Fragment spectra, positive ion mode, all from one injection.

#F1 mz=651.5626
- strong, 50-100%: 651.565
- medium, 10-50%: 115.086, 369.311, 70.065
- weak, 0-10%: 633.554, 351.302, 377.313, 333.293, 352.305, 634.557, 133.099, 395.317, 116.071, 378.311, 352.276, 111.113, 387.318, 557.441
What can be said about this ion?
Likely formula C39H74N2O5 ([M+H]+, ion C39H75N2O5+). Likely class: Carboxylic acids and derivatives. Retention time: 2.4 min.
Assigned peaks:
- 70.065: C4H8N+
- 115.086: C5H11N2O+
- 116.071: C5H10NO2+
- 369.311: C21H41N2O3+
- 377.313: C23H41N2O2+
- 387.318: C21H43N2O4+
- 395.317: C24H43O4+
- 633.554: C39H73N2O4+ loss of H2O
- 651.565: C39H75N2O5+ precursor
Ranked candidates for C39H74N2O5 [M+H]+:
- CCCCCCC=CCCCCCCCC(CC(=O)NC(CCCN)C(=O)O)OC(=O)CCCCCCCCCCCCCCC (in silico): 0.13
- CCCCCCCCC=CC(CCCCCCC(=O)NC(CCCN)C(=O)O)OC(=O)CCCCCCCCCCCCCCC: 0.06
- something else: 0.81

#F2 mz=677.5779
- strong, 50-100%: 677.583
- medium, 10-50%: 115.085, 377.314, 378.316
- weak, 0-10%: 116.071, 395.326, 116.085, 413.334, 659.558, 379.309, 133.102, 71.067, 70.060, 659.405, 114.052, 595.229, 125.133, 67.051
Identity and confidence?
[M+H]+ of C41H76N2O5; a weak lead is CCCCCCCCC=CCCCCCCCC(=O)OC(C=CCCCCCCCC)CCCCCCC(=O)NC(CCCN)C(=O)O or something close to it. This scan alone may not settle the call. Retention time: 2.6 min.
Assigned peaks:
- 115.085: C5H11N2O+
- 116.071: C5H10NO2+
- 125.133: C9H17+
- 133.102: C10H13+
- 377.314: C23H41N2O2+
- 395.326: C23H43N2O3+
- 413.334: C23H45N2O4+
- 677.583: C41H77N2O5+ precursor
Ranked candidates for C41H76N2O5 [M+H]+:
- CCCCCCCCC=CCCCCCCCC(=O)OC(C=CCCCCCCCC)CCCCCCC(=O)NC(CCCN)C(=O)O: 0.27
- something else: 0.73

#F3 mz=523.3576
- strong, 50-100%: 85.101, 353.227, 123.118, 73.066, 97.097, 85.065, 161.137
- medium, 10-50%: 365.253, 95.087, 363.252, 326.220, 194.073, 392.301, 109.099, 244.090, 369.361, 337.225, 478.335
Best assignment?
Losses from the precursor: CH3NO to 478.335. By mass alone: 95.087 C7H11+, 85.101 C6H13+, 73.066 C4H9O+. No confident formula. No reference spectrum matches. Retention time: 2.9 min.

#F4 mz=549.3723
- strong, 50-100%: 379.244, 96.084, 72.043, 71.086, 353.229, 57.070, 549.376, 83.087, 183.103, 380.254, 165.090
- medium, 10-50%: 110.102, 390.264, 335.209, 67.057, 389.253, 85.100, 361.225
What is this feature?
By mass alone: 85.100 C6H13+, 72.043 C3H6NO+, 71.086 C5H11+, 57.070 C4H9+. No confident formula. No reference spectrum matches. Retention time: 3.0 min.

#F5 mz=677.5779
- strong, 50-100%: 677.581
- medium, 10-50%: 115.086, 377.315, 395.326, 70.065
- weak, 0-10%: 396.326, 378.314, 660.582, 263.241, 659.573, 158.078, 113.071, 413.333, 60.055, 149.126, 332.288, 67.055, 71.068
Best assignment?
[M+H]+ of C41H76N2O5; a weak lead is CCCCCCCCC=CCCCCCCCC(=O)OC(C=CCCCCCCCC)CCCCCCC(=O)NC(CCCN)C(=O)O or something close to it. Retention time: 3.0 min.
Assigned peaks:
- 67.055: C5H7+
- 70.065: C4H8N+
- 113.071: C5H9N2O+
- 115.086: C5H11N2O+
- 377.315: C23H41N2O2+
- 395.326: C23H43N2O3+
- 413.333: C23H45N2O4+
- 659.573: C41H75N2O4+ loss of H2O
- 677.581: C41H77N2O5+ precursor
Ranked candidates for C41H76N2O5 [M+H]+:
- CCCCCCCCC=CCCCCCCCC(=O)OC(C=CCCCCCCCC)CCCCCCC(=O)NC(CCCN)C(=O)O: 0.33
- something else: 0.67

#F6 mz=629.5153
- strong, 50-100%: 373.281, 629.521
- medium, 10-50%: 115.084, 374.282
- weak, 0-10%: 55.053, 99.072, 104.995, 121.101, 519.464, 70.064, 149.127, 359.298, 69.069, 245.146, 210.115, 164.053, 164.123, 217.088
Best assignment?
By mass alone: 121.101 C9H13+, 70.064 C4H8N+, 55.053 C4H7+. No confident formula. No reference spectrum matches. Retention time: 3.6 min.

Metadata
Organism: Antarctic bacteria
Acquired on: Agilent QTOF
Study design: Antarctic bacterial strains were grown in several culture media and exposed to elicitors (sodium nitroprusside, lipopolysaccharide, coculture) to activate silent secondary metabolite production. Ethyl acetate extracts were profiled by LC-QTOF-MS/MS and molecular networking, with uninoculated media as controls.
Medium: CGA
Treatment: untreated control
Title: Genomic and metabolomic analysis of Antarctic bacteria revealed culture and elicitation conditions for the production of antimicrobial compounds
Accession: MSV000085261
